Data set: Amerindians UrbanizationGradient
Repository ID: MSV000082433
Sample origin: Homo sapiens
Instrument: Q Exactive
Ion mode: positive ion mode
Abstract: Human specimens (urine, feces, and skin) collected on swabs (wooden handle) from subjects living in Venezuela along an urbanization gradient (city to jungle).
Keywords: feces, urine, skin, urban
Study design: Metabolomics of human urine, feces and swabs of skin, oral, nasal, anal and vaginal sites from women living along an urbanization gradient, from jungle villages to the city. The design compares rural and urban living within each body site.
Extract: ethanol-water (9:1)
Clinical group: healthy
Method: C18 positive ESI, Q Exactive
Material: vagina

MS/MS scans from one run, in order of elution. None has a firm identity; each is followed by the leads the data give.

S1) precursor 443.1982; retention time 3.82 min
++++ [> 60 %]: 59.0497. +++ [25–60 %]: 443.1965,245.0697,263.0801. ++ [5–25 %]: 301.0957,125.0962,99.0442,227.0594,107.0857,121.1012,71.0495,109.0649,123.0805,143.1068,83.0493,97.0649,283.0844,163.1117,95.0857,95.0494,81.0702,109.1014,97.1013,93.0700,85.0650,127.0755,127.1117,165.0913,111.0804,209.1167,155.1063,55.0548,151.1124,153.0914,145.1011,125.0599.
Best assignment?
By mass alone: 109.1014 C8H13+, 107.0857 C8H11+, 97.1013 C7H13+, 95.0857 C7H11+, 95.0494 C6H7O+, 81.0702 C6H9+, 71.0495 C4H7O+, 59.0497 C3H7O+. No formula scored well. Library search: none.

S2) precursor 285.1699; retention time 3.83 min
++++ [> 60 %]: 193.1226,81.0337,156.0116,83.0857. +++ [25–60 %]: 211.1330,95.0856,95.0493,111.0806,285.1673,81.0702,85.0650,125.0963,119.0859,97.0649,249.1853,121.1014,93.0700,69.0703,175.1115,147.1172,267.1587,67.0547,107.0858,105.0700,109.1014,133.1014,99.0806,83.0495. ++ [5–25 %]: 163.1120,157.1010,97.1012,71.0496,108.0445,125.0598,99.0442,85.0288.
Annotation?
Mass differences fit H2O to 267.1587. Fragments: 211.1330 C12H19O3+, 193.1226 C12H17O2+, 83.0857 C6H11+, 81.0337 C5H5O+. Ion C15H25O5+, likely [M+H]+ of C15H24O5; structure open. Estimated probability 0.79.
Ranked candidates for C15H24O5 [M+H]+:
- CCC=CCC1C(=O)CCC1CC(=O)OCC(O)CO, p=0.12
- O=C(CCCCCCCc1ccco1)OCC(O)CO (in silico), p=0.03
- none of these, p=0.85

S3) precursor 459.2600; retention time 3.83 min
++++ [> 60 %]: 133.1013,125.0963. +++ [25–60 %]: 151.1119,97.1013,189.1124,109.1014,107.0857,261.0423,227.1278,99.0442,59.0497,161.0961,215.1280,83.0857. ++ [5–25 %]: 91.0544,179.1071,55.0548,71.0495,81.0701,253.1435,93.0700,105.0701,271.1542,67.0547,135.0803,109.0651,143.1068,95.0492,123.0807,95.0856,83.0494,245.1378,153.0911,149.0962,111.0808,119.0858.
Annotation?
Assigned ions: 189.1124 C9H17O4+, 151.1119 C10H15O+, 109.1014 C8H13+, 97.1013 C7H13+. Best ion formula, uncertain: C23H39O9+. Estimated probability 0.83.
